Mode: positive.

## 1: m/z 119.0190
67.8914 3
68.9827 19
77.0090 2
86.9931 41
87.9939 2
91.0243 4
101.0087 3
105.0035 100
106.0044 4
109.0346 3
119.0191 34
Reads as magnesium adduct ion (MgC2H7O4+). (p = 0.97). tR 64 s.

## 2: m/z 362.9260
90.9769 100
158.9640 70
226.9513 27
Reads as salt cluster ion (C5H5O10Na6+). (p = 0.94). tR 65 s.

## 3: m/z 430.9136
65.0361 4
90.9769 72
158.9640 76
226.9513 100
Reads as salt cluster ion (C6H6O12Na7+). (p = 0.84). tR 66 s.

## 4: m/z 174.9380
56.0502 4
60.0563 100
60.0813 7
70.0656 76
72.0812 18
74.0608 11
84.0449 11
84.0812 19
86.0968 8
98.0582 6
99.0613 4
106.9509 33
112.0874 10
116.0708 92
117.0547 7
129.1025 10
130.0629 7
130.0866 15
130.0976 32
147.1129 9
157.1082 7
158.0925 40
Formula: undetermined. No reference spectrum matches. tR 67 s.

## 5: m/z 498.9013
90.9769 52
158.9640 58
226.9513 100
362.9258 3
Reads as salt cluster ion (C7H3O10F6Na6+). (p = 0.96). tR 68 s.

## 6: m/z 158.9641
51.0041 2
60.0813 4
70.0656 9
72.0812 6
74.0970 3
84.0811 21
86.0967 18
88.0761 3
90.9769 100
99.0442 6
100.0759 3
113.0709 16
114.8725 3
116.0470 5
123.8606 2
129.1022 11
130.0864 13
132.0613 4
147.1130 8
Formula: undetermined. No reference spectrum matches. tR 70 s.

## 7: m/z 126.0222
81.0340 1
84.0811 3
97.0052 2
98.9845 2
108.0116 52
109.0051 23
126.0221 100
Reads as calcium adduct ion (CaC4H8NO+). (p = 0.54). tR 72 s.

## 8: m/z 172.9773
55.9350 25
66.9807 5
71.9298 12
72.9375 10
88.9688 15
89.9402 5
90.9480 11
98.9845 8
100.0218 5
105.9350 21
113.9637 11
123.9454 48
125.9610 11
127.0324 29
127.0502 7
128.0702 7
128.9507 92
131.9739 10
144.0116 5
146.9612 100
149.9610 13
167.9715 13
Reads as inorganic or metal-containing ion. (p = 0.80). tR 81 s.

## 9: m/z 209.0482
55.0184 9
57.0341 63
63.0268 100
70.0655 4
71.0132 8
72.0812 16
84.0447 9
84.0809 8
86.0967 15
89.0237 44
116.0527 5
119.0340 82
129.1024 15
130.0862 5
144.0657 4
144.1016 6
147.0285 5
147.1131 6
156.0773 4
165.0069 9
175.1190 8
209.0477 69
Small ions: 119.0340 C4H7O4+, 89.0237 C3H5O3+, 71.0132 C3H3O2+, 57.0341 C3H5O+, 55.0184 C3H3O+. Formula: undetermined. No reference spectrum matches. tR 81 s.

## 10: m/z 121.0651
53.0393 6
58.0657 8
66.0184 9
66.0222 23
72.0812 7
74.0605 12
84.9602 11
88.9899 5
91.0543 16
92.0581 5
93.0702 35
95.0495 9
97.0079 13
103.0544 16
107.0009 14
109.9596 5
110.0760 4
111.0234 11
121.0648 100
Composition C8H9O+; not identified further. tR 81 s.

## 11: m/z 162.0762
55.9350 8
58.0657 7 C3H8N+
70.0656 12 C4H8N+
72.9376 5
81.0338 13 C5H5O+
84.9600 4
88.0761 4 C4H10NO+
90.9480 9
102.0554 6 C4H8NO2+
103.9395 5
105.9349 9
107.9506 5
109.0285 7 C6H5O2+
115.0325 5
116.0707 57 C5H10NO2+
116.9635 5
118.9791 6
121.9500 7
123.9453 21
125.9609 8
134.9737 18
162.0760 100 C6H12NO4+ precursor
C6H12NO4+; most likely C6H11NO4 as [M+H]+. No structure assigned. (p = 0.75). tR 83 s.

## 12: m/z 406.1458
84.0449 12 C4H6NO+
102.0550 13 C4H8NO2+
130.0500 35 C5H8NO3+
148.0605 100 C5H10NO4+
149.0639 3
168.0655 5 C8H10NO3+
196.0601 5 C9H10NO4+
214.0708 14 C9H12NO5+
241.0819 4 C10H13N2O5+
259.0925 6 C10H15N2O6+
260.0769 9 C10H14NO7+
277.1028 50 C10H17N2O7+
278.1070 2
406.1466 17 C15H24N3O10+ precursor
Tentatively H-gamma-Glu-gamma-Glu-Glu-OH, NC(CCC(=O)NC(CCC(=O)NC(CCC(=O)O)C(=O)O)C(=O)O)C(=O)O (C15H23N3O10, [M+H]+). (p = 0.56). tR 86 s.
Candidates for C15H23N3O10 [M+H]+, with the chance of each: 0.56 H-gamma-Glu-gamma-Glu-Glu-OH, NC(CCC(=O)NC(CCC(=O)NC(CCC(=O)O)C(=O)O)C(=O)O)C(=O)O; 0.06 H-Glu-Glu-Glu-OH, NC(CCC(=O)O)C(=O)NC(CCC(=O)O)C(=O)NC(CCC(=O)O)C(=O)O; 0.05 NC(CCC(=O)NC(CCC(=O)O)C(=O)NC(CCC(=O)O)C(=O)O)C(=O)O; 0.03 NC(CCC(=O)O)C(=O)NC(CCC(=O)NC(CCC(=O)O)C(=O)O)C(=O)O; 0.30 none of these

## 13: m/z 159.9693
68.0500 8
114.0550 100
Formula: undetermined. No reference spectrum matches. tR 86 s.

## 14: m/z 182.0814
72.9373 6
81.0338 12 C5H5O+
85.0286 4
90.9480 6
105.0338 21 C7H5O+
105.9348 4
109.0287 14 C6H5O2+
113.9638 28
119.0492 13 C8H7O+
123.0441 29 C7H7O2+
123.0800 4 C8H11O+
123.9453 9
131.9740 21
136.0756 100 C8H10NO+
137.0787 5
141.9583 8
147.0438 19 C9H7O2+
149.9610 9
159.9692 16
165.0546 69 C9H9O3+
167.9715 6
182.0807 24 C9H12NO3+ precursor
Likely Tyrosine, NC(Cc1ccc(O)cc1)C(=O)O or a close isomer (C9H11NO3, [M+H]+). (p = 0.82). tR 87 s.
Candidates for C9H11NO3 [M+H]+, with the chance of each: 0.44 Tyrosine, NC(Cc1ccc(O)cc1)C(=O)O; 0.56 none of these

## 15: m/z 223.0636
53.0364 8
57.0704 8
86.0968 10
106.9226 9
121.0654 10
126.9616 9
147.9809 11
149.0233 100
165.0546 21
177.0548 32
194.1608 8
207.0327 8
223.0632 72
Small ions: 121.0654 C8H9O+, 57.0704 C4H9+. Formula: undetermined. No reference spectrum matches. tR 87 s.

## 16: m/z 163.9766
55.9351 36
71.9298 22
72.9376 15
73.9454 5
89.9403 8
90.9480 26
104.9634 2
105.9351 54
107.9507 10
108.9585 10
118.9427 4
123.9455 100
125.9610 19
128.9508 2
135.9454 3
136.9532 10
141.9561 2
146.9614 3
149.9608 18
Reads as inorganic or metal-containing ion. (p = 0.80). tR 88 s.

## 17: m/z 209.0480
50.9088 5
55.0185 9 C3H3O+
57.0341 65 C3H5O+
63.0269 100 C2H7S+
71.0133 6 C3H3O2+
74.9308 5
84.0450 5
86.0967 7
89.0237 43 C3H5O3+
119.0340 88 C4H7O4+
120.0374 5
129.1025 7
132.0296 5
165.0064 5
182.9352 5
194.1039 5
209.0477 73 C7H13O5S+ precursor
Ion formula probably C7H13O5S+. (p = 0.85). tR 88 s.
Candidates for C7H13O5S [M]+, with the chance of each: 0.09 C[S+](C)CC(C(=O)O)C(O)C(=O)O (in silico); 0.07 C[S+](C)CC(O)C(O)C(=O)C(=O)O (in silico); 0.84 none of these

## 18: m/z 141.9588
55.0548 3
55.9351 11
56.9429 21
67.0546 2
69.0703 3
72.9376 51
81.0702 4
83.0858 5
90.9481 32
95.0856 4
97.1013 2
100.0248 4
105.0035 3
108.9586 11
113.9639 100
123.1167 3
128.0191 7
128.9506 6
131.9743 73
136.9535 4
Reads as inorganic or metal-containing ion. (p = 0.80). tR 91 s.

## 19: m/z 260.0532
60.0449 7 C2H6NO+
81.0339 11 C5H5O+
84.0448 6 C4H6NO+
84.0813 5 C5H10N+
86.0966 9 C5H12N+
88.0397 100 C3H6NO2+
98.9845 49 H4O4P+
106.0501 48 C3H8NO3+
109.0288 19 C6H5O2+
127.0402 3
147.0771 3
147.1126 6
155.0106 5 C3H8O5P+
163.0597 4
173.0211 75 C3H10O6P+
181.0712 4
242.0428 6 C6H13NO7P+
260.0515 3 C6H15NO8P+ precursor
[M+H]+ of C6H14NO8P, probably glycero-3-phosphoserine, NC(COP(=O)(O)OCC(O)CO)C(=O)O. (p = 0.73). tR 91 s.
Candidates for C6H14NO8P [M+H]+, with the chance of each: 0.73 glycero-3-phosphoserine, NC(COP(=O)(O)OCC(O)CO)C(=O)O; 0.05 NC(COP(=O)(O)OC(CO)CO)C(=O)O; 0.22 none of these

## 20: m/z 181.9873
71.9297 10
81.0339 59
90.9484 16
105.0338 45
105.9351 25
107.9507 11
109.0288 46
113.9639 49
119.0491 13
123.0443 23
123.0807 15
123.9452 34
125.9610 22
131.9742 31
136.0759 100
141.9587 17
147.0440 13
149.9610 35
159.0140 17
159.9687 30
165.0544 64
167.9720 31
Reads as inorganic or metal-containing ion. A better scan would help confirm this. (p = 0.78). tR 92 s.

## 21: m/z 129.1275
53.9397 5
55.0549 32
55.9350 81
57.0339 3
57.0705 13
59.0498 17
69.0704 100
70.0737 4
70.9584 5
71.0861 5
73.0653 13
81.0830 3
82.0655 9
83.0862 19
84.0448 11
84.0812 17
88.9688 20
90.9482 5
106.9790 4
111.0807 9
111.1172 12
Mass differences fit H2O to 111.1172, C2H6O to 83.0862, C4H8 to 73.0653. Small ions: 111.1172 C8H15+, 84.0812 C5H10N+, 83.0862 C6H11+, 73.0653 C4H9O+, 69.0704 C5H9+, 59.0498 C3H7O+, 57.0705 C4H9+, 55.0549 C4H7+. Commonly read as 84.0812 (lysine or pipecolate immonium), though other structures fit. Formula: undetermined. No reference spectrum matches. tR 92 s.

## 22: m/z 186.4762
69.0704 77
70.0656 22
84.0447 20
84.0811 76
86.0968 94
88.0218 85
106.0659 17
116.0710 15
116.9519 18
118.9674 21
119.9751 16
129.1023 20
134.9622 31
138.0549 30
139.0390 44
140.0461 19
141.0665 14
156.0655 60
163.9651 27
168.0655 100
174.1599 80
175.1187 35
Formula: undetermined. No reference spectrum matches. tR 92 s.

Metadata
Organism or sample type: Pavona decussata
MS platform: ThermoTM Q-ExactiveTM mass spectrometer
Preparation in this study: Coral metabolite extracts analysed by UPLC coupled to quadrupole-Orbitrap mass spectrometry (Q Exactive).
Sample metadata: material: coral
Dataset: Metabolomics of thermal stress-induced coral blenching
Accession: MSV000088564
